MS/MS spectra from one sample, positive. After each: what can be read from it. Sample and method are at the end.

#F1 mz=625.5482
  115.0863 ... 1.00 = C5H11N2O+
  70.0655 ... 0.30 = C4H8N+
  351.2988 ... 0.22 = C21H39N2O2+
  369.3093 ... 0.11 = C21H41N2O3+
  352.2827 ... 0.10 = C21H38NO3+
  333.2880 ... 0.09 = C21H37N2O+
  116.0704 ... 0.07 = C5H10NO2+
  133.0966 ... 0.04 = C5H13N2O2+
  237.2204 ... 0.04
  371.3270 ... 0.03
  141.0650 ... 0.02
  83.0858 ... 0.02
  305.2929 ... 0.02
  97.1012 ... 0.02
  387.3203 ... 0.02
  159.0763 ... 0.02
  69.0701 ... 0.02
  81.0699 ... 0.01
Result: [M+H]+ of C37H72N2O5; a weak lead is CCCCCCCCCCCCCCCC(=O)OC(CCCCCCCCCCCCC)CC(=O)NC(CCCN)C(=O)O or something close to it. Estimated probability 0.52. Elutes at 22.5 min.
Possible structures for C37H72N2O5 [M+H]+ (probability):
- CCCCCCCCCCCCCCCC(=O)OC(CCCCCCCCCCCCC)CC(=O)NC(CCCN)C(=O)O 42%
- CCCCCCCCCCCCCCCC(=O)OC(CCCCCCCC)CCCCCCC(=O)NC(CCCN)C(=O)O 4%
- not listed 54%

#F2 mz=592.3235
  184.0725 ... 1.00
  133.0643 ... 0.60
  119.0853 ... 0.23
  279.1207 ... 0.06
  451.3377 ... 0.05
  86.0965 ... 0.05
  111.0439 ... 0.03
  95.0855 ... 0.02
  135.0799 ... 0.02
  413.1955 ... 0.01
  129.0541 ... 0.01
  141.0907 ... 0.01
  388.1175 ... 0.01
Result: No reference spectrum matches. Tentative formulas, best first: C35H46NO7+ (91% of fragment height). Fragments with one fitting formula: 119.0853 C9H11+. Elutes at 22.4 min.

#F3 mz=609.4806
  115.0863 ... 1.00 = C5H11N2O+
  295.2001 ... 0.41 = C16H27N2O3+
  70.0654 ... 0.28 = C4H8N+
  313.2105 ... 0.18 = C16H29N2O4+
  277.1894 ... 0.12 = C16H25N2O2+
  296.1845 ... 0.11 = C16H26NO4+
  116.0700 ... 0.06 = C5H10NO2+
  135.1162 ... 0.06 = C10H15+
  331.2211 ... 0.06 = C16H31N2O5+
  355.0683 ... 0.06
  184.0726 ... 0.04
  497.2703 ... 0.04
  141.0652 ... 0.04
  411.3553 ... 0.04
  609.4832 ... 0.04 = C35H65N2O6+ precursor
  159.0756 ... 0.04
  133.0968 ... 0.03
  591.4693 ... 0.03
  153.1261 ... 0.03
  299.0602 ... 0.03
  285.0083 ... 0.03
  199.1299 ... 0.02
  239.0943 ... 0.02
  250.1788 ... 0.01
  69.0701 ... 0.01
  249.1947 ... 0.01
  496.2637 ... 0.01
  107.0852 ... 0.01
Result: C35H65N2O6+; most likely C35H64N2O6 as [M+H]+. No structure assigned. Estimated probability 0.81. Elutes at 22.5 min.

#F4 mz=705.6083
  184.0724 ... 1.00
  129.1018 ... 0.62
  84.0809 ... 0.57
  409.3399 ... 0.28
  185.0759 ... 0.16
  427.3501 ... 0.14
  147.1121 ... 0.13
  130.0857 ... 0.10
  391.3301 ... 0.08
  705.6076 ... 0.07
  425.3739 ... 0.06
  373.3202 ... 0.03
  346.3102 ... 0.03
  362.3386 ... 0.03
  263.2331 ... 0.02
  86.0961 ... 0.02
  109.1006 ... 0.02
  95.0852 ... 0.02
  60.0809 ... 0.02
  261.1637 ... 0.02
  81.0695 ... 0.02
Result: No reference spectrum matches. No formula scored well. Fragments with one fitting formula: 147.1121 C6H15N2O2+, 84.0809 C5H10N+. Possible markers: 84.0809 (lysine or pipecolate immonium). Elutes at 22.4 min.

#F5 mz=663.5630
  115.0863 ... 1.00 = C5H11N2O+
  70.0654 ... 0.34 = C4H8N+
  495.2645 ... 0.27
  349.2827 ... 0.14 = C21H37N2O2+
  184.0726 ... 0.14 = C9H12O4+•
  350.2661 ... 0.08 = C21H36NO3+
  116.0702 ... 0.08 = C5H10NO2+
  551.3306 ... 0.07
  367.2925 ... 0.06 = C21H39N2O3+
  137.0676 ... 0.06
  439.2007 ... 0.06
  331.2717 ... 0.05
  133.0968 ... 0.04 = C5H13N2O2+
  81.0699 ... 0.04 = C6H9+
  95.0854 ... 0.02
  141.0650 ... 0.02
  185.0755 ... 0.02
  411.3568 ... 0.02
  123.1158 ... 0.02
  495.2009 ... 0.01
  303.2798 ... 0.01
  83.0856 ... 0.01
  159.0772 ... 0.01
  307.2739 ... 0.01
  505.7199 ... 0.01
  385.3019 ... 0.01
  235.2045 ... 0.01
  522.4573 ... 0.01
Result: [M+H]+ of C40H74N2O5; a weak lead is CCCCCCC=CC(CCCCCCC(=O)NC(CCCN)C(=O)O)OC(=O)CCCCCCCC=CCCCCCCCCC or something close to it. Estimated probability 0.52. Elutes at 22.4 min.
Possible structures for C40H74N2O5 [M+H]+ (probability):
- CCCCCCC=CC(CCCCCCC(=O)NC(CCCN)C(=O)O)OC(=O)CCCCCCCC=CCCCCCCCCC 41%
- CCCC=CCC=CCCCCCCCC(=O)OC(CCCCCCCCCC)CCCCCCCC(=O)NC(CCCN)C(=O)O 3%
- CCCCCCC=CCC=CCCCCCCCCCC(=O)OC(CCCCCC)CCCCCCC(=O)NC(CCCN)C(=O)O 3%
- not listed 53%

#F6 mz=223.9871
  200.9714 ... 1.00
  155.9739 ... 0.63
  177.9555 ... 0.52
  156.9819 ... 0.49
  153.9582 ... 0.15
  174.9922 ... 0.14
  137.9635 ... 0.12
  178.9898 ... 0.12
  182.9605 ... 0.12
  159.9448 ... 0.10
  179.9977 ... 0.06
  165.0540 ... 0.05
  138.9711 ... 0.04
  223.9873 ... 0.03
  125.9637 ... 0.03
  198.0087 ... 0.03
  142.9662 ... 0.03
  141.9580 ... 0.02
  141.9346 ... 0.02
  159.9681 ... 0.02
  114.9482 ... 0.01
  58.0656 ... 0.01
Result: Likely inorganic or metal-containing ion. Estimated probability 0.80. Elutes at 22.4 min.

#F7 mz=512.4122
  89.0599 ... 1.00 = C4H9O2+
  133.0855 ... 0.31 = C6H13O3+
  71.0858 ... 0.26 = C5H11+
  57.0704 ... 0.24 = C4H9+
  101.0962 ... 0.19 = C6H13O+
  145.1219 ... 0.17 = C8H17O2+
  177.1116 ... 0.10 = C8H17O4+
  74.0967 ... 0.08
  73.0651 ... 0.07 = C4H9O+
  55.0547 ... 0.03
  83.0858 ... 0.03
  113.1324 ... 0.03
  130.0863 ... 0.02
  312.0470 ... 0.02
  172.0997 ... 0.02
  206.7970 ... 0.02
Result: [M+NH4]+ of C26H54O8; probably Dodecylheptaglycol, CCCCCCCCCCCCOCCOCCOCCOCCOCCOCCOCCO or a near isomer. Estimated probability 0.71. Elutes at 22.4 min.
Possible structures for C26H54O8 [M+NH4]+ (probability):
- Dodecylheptaglycol, CCCCCCCCCCCCOCCOCCOCCOCCOCCOCCOCCO 71%
- not listed 29%

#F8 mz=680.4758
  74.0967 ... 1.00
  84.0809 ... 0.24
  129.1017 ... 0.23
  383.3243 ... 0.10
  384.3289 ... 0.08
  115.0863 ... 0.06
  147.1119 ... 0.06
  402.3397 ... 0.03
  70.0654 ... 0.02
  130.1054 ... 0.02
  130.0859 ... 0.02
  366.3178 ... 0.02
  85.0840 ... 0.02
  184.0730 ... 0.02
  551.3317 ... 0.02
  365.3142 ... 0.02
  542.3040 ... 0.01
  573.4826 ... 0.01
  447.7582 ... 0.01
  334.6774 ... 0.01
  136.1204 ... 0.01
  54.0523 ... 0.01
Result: Tentative composition C42H67NO4P+. This ion alone may not settle the call. Estimated probability 0.74. Elutes at 22.5 min.

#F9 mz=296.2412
  59.0497 ... 1.00 = C3H7O+
  117.0909 ... 0.45 = C6H13O2+
  251.1842 ... 0.14 = C12H27O5+
  175.1322 ... 0.05
  89.0599 ... 0.04 = C4H9O2+
  67.8857 ... 0.04
  87.0440 ... 0.04
  258.7339 ... 0.03
  268.1053 ... 0.03
  133.0858 ... 0.03
Result: C14H34NO5+; most likely C14H30O5 as [M+NH4]+. No structure assigned. Estimated probability 0.71. Elutes at 22.4 min.
Possible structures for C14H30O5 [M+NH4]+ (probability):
- CCOCC(C)OCC(C)OCC(C)OCC(C)O 27%
- 2-[2-[2-(2-ethoxypropoxy)propoxy]propoxy]propan-1-ol, CCOC(C)COC(C)COC(C)COC(C)CO 8%
- CCOCCCOCCCOCCCOCCCO (in silico) 3%
- not listed 62%

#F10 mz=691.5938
  115.0863 ... 1.00 = C5H11N2O+
  70.0655 ... 0.32 = C4H8N+
  377.3144 ... 0.19 = C23H41N2O2+
  395.3249 ... 0.11 = C23H43N2O3+
  378.2986 ... 0.10 = C23H40NO3+
  359.3037 ... 0.09 = C23H39N2O+
  116.0703 ... 0.07 = C5H10NO2+
  133.0964 ... 0.04
  263.2359 ... 0.04
  411.3565 ... 0.03
  95.0856 ... 0.03
  141.0653 ... 0.02
  159.0757 ... 0.02
  413.3347 ... 0.02
  81.0701 ... 0.02
  331.3093 ... 0.02
  109.1008 ... 0.02
  691.5955 ... 0.01 = C42H79N2O5+ precursor
  97.1012 ... 0.01
  335.3055 ... 0.01
  83.0855 ... 0.01
  123.1164 ... 0.01
  69.0703 ... 0.01
  157.0964 ... 0.01
Result: [M+H]+ of C42H78N2O5; a weak lead is CCCCCC=CCC=CCCCCCCCCCC(=O)OC(CCCCCCCC)CCCCCCCC(=O)NC(CCCN)C(=O)O or something close to it. Estimated probability 0.53. Elutes at 22.5 min.

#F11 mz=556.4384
  89.0598 ... 1.00 = C4H9O2+
  133.0854 ... 0.42 = C6H13O3+
  71.0858 ... 0.22 = C5H11+
  57.0703 ... 0.22 = C4H9+
  85.1013 ... 0.21 = C6H13+
  177.1112 ... 0.09 = C8H17O4+
  74.0966 ... 0.07
  73.0650 ... 0.03
  130.0862 ... 0.02
  117.0905 ... 0.02
  393.8435 ... 0.02
  97.1009 ... 0.02
  312.9026 ... 0.02
  107.0700 ... 0.02
  87.0443 ... 0.02
  142.8418 ... 0.02
  78.0707 ... 0.02
Result: [M+NH4]+ of C28H58O9; probably Octaethylene glycol monododecyl ether, CCCCCCCCCCCCOCCOCCOCCOCCOCCOCCOCCOCCO or a near isomer. Estimated probability 0.74. Elutes at 22.4 min.
Possible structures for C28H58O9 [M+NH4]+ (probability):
- Octaethylene glycol monododecyl ether, CCCCCCCCCCCCOCCOCCOCCOCCOCCOCCOCCOCCO 74%
- not listed 26%

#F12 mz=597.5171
  115.0863 ... 1.00 = C5H11N2O+
  70.0655 ... 0.28 = C4H8N+
  337.2832 ... 0.20 = C20H37N2O2+
  355.2944 ... 0.11 = C20H39N2O3+
  338.2667 ... 0.08 = C20H36NO3+
  116.0703 ... 0.08 = C5H10NO2+
  319.2715 ... 0.07
  541.3779 ... 0.04
  223.2048 ... 0.03
  133.0966 ... 0.03
  373.3047 ... 0.03
  485.3138 ... 0.03
  83.0855 ... 0.02
  81.0701 ... 0.02
  357.3084 ... 0.02
  97.1011 ... 0.02
  351.2990 ... 0.02
  123.1164 ... 0.01
  135.1166 ... 0.01
  333.2910 ... 0.01
  95.0852 ... 0.01
  159.0750 ... 0.01
  69.0699 ... 0.01
  295.2740 ... 0.01
  89.0595 ... 0.01
Result: C35H69N2O5+; most likely C35H68N2O5 as [M+H]+. No structure assigned. Estimated probability 1.00. Elutes at 22.5 min.
Possible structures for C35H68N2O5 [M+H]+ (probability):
- CCCCCCCCCCCCC(CC(=O)NC(CCCN)C(=O)O)OC(=O)CCCCCCCCCCCC(C)C (in silico) 10%
- CC(C)CCCCCCCCCCCC(=O)OC(CCCCCCCCCC(C)C)CC(=O)NC(CCCN)C(=O)O (in silico) 5%
- CCCCCCCCCCCCCCC(=O)OC(CCCCCCC)CCCCCCC(=O)NC(CCCN)C(=O)O 3%
- 5-amino-2-(9-undecanoyloxynonadecanoylamino)pentanoic acid, CCCCCCCCCCC(=O)OC(CCCCCCCCCC)CCCCCCCC(=O)NC(CCCN)C(=O)O 3%
- not listed 79%

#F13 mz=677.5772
  115.0863 ... 1.00 = C5H11N2O+
  70.0654 ... 0.29 = C4H8N+
  377.3139 ... 0.22 = C23H41N2O2+
  184.0725 ... 0.14 = C9H12O4+•
  378.2982 ... 0.11 = C23H40NO3+
  395.3233 ... 0.09
  116.0703 ... 0.08 = C5H10NO2+
  359.3043 ... 0.07 = C23H39N2O+
  151.0833 ... 0.06
  536.4742 ... 0.06
  263.2366 ... 0.05 = C18H31O+
  419.3228 ... 0.04
  95.0854 ... 0.04
  397.3399 ... 0.04
  133.0967 ... 0.03
  81.0700 ... 0.03
  185.0759 ... 0.03
  83.0857 ... 0.03
  141.0653 ... 0.02
  159.0757 ... 0.02
  69.0701 ... 0.02
  121.1013 ... 0.01
  549.4467 ... 0.01
  97.1015 ... 0.01
  331.3088 ... 0.01
  85.1010 ... 0.01
  245.2270 ... 0.01
  67.0544 ... 0.01
Result: [M+H]+ of C41H76N2O5; a weak lead is CCCC=CCC=CCCCCCCCC(=O)OC(CCCCCCCCCCC)CCCCCCCC(=O)NC(CCCN)C(=O)O or something close to it. Estimated probability 0.53. Elutes at 22.4 min.

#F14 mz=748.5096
  104.0705 ... 1.00 = C4H10NO2+
  547.4681 ... 0.44 = C35H63O4+
  184.0719 ... 0.24 = C5H15NO4P+
  83.0855 ... 0.13 = C6H11+
  97.1012 ... 0.12 = C7H13+
  237.2197 ... 0.12 = C16H29O+
  81.0701 ... 0.08 = C6H9+
  95.0855 ... 0.08 = C7H11+
  56.0500 ... 0.07 = C3H6N+
  89.0599 ... 0.05
  68.0242 ... 0.05
  121.1007 ... 0.05 = C9H13+
  123.1163 ... 0.05 = C9H15+
  135.1170 ... 0.04 = C10H15+
  57.0703 ... 0.04 = C4H9+
  67.0546 ... 0.04
  158.8417 ... 0.03
  109.1017 ... 0.03
  254.0737 ... 0.03
  286.3194 ... 0.03
  87.0918 ... 0.03
  57.9782 ... 0.03
Result: Tentative composition C39H75NO10P+. This ion alone may not settle the call. Estimated probability 0.62. Elutes at 22.3 min.

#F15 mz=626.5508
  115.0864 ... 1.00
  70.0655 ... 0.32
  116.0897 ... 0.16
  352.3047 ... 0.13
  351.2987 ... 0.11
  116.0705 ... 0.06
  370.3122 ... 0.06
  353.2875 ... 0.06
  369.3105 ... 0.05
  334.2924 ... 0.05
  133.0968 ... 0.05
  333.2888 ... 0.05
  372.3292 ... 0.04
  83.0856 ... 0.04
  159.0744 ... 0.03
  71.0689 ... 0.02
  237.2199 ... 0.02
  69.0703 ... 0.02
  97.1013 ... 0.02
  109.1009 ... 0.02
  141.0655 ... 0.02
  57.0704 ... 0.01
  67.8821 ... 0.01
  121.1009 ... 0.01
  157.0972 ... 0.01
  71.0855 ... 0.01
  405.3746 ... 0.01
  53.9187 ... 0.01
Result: [M+H]+ of C37H72N2O5; a weak lead is CCCCCCCCCCCCCCCC(=O)OC(CCCCCCCCCCCCC)CC(=O)NC(CCCN)C(=O)O or something close to it. Likely class: Carboxylic acids and derivatives. The selected precursor is its M+1 isotope peak. Estimated probability 0.52. Elutes at 22.4 min.

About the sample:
Organism or sample type: Postechiella marina
MS platform: Q Exactive Plus
Preparation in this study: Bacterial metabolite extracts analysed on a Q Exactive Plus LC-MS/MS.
Setting: Wadden Sea isolate
Material: bacterial metabolite extract
Data set: microbeMASST submission MPI Bremen
